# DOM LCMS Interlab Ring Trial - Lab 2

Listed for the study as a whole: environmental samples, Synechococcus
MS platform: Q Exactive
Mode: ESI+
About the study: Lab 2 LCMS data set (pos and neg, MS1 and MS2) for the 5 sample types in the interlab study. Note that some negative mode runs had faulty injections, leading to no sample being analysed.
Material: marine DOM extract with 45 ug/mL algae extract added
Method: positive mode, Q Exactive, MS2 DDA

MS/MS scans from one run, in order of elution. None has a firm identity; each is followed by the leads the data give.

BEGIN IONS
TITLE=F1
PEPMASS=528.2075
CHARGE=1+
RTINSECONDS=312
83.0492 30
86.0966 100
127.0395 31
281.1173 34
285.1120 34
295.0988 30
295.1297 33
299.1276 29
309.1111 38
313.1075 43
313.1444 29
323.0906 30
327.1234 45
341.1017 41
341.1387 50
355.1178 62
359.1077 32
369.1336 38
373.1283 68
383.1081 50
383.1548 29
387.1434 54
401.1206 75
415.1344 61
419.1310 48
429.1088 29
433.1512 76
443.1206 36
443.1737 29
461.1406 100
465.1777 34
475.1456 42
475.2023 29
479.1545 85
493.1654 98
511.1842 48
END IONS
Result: Tentative composition C24H34NO12+. A better scan would help confirm this.

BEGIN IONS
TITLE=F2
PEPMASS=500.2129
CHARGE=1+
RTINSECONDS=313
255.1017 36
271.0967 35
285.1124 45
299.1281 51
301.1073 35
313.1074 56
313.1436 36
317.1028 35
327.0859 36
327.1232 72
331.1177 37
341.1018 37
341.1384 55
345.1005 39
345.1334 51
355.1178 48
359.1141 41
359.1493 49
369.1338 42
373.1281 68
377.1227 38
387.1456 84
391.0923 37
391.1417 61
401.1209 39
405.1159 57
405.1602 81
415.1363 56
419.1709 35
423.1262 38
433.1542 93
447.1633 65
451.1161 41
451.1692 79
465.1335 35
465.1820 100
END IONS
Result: Tentative composition C23H34NO11+.

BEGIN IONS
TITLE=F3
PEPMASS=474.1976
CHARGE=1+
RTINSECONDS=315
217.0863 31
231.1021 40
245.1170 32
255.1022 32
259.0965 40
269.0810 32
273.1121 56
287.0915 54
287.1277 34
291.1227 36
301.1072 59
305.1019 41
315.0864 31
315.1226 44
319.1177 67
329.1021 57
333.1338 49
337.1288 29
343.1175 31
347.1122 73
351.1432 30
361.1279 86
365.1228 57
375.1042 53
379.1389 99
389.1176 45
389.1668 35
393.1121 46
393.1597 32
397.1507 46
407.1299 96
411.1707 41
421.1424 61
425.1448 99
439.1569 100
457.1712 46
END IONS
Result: The ion is C21H32NO11+. (p = 0.97).
Peak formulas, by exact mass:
- 217.0863 C13H13O3+
- 231.1021 C14H15O3+
- 245.1170 C15H17O3+
- 255.1022 C16H15O3+
- 259.0965 C15H15O4+
- 291.1227 C16H19O5+
- 315.1226 C18H19O5+
- 329.1021 C18H17O6+
- 333.1338 C18H21O6+
- 337.1288 C17H21O7+
- 343.1175 C19H19O6+
- 347.1122 C18H19O7+
- 351.1432 C18H23O7+
- 361.1279 C19H21O7+
- 365.1228 C18H21O8+
- 379.1389 C19H23O8+ (loss of C2H9NO3)
- 389.1668 C17H27NO9+•
- 397.1507 C19H25O9+ (loss of C2H7NO2)
- 425.1448 C20H25O10+ (loss of CH7NO)
- 457.1712 C21H29O11+ (loss of NH3)

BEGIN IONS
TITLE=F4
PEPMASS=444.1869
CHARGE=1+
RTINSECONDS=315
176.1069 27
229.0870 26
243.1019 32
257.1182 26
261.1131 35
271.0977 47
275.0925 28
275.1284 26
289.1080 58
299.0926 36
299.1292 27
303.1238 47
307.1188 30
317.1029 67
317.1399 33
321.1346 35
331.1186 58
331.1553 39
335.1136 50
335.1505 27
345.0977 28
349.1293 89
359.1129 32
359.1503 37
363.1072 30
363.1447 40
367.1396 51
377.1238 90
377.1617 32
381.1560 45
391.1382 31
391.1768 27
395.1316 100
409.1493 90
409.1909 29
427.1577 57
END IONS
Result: The ion is C20H30NO10+. (p = 1.00).
Peak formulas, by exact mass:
- 176.1069 C11H14NO+
- 229.0870 C14H13O3+
- 243.1019 C15H15O3+
- 261.1131 C15H17O4+
- 275.1284 C16H19O4+
- 299.0926 C17H15O5+
- 299.1292 C18H19O4+
- 303.1238 C17H19O5+
- 307.1188 C16H19O6+
- 317.1029 C17H17O6+
- 317.1399 C18H21O5+
- 321.1346 C17H21O6+
- 331.1186 C18H19O6+
- 331.1553 C19H23O5+
- 335.1136 C17H19O7+
- 335.1505 C18H23O6+
- 345.0977 C18H17O7+ (loss of C2H13NO3)
- 349.1293 C18H21O7+ (loss of C2H9NO3)
- 359.1129 C19H19O7+ (loss of CH11NO3)
- 363.1072 C18H19O8+ (loss of C2H11NO2)
- 363.1447 C19H23O7+ (loss of CH7NO3)
- 367.1396 C18H23O8+ (loss of C2H7NO2)
- 377.1238 C19H21O8+ (loss of CH9NO2)
- 381.1560 C19H25O8+ (loss of CH5NO2)
- 391.1382 C20H23O8+ (loss of 2 H2O + NH3)
- 409.1493 C20H25O9+ (loss of H2O + NH3)

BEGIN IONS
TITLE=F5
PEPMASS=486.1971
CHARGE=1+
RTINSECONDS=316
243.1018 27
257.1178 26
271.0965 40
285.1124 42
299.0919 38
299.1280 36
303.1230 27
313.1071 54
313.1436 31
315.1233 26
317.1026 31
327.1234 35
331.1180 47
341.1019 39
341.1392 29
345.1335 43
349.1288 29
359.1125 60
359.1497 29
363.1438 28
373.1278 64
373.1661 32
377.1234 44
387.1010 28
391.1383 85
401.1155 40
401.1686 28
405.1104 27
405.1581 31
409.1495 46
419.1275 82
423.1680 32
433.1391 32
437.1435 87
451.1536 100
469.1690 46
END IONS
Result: The ion is C22H32NO11+. (p = 0.99).
Peak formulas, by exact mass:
- 243.1018 C15H15O3+
- 257.1178 C16H17O3+
- 303.1230 C17H19O5+
- 313.1436 C19H21O4+
- 327.1234 C19H19O5+
- 341.1019 C19H17O6+
- 341.1392 C20H21O5+
- 345.1335 C19H21O6+
- 349.1288 C18H21O7+
- 359.1125 C19H19O7+
- 359.1497 C20H23O6+
- 363.1438 C19H23O7+
- 373.1278 C20H21O7+
- 373.1661 C21H25O6+
- 377.1234 C19H21O8+
- 391.1383 C20H23O8+ (loss of C2H9NO3)
- 401.1686 C18H27NO9+•
- 409.1495 C20H25O9+ (loss of C2H7NO2)
- 437.1435 C21H25O10+ (loss of CH7NO)
- 469.1690 C22H29O11+ (loss of NH3)

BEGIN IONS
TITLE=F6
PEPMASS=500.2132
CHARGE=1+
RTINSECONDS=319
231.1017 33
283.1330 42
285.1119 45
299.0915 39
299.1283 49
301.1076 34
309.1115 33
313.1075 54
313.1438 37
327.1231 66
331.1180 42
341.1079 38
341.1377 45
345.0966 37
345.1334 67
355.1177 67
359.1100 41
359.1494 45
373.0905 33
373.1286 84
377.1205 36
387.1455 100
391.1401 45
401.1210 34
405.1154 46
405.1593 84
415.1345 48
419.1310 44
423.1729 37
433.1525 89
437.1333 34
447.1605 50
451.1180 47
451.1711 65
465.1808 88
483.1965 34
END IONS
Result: Tentative composition C23H34NO11+.

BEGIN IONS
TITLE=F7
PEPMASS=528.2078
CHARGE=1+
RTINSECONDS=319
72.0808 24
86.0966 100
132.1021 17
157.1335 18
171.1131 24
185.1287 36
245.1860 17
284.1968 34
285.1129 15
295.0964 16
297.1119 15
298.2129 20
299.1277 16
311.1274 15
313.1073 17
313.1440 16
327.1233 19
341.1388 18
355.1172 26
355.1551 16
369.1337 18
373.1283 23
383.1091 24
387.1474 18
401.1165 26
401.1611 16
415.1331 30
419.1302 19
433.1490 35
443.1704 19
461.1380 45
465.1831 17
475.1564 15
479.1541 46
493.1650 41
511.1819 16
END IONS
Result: Tentative composition C24H34NO12+. A better scan would help confirm this.

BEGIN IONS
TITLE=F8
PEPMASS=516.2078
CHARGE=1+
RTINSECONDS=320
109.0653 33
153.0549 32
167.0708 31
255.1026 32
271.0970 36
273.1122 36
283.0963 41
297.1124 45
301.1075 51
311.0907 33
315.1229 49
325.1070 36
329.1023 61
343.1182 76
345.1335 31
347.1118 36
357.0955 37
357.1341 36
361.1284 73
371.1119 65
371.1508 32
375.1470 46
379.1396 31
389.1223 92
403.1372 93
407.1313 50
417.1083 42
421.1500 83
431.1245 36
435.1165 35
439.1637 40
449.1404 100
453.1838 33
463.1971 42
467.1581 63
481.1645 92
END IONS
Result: Tentative composition C23H34NO12+.
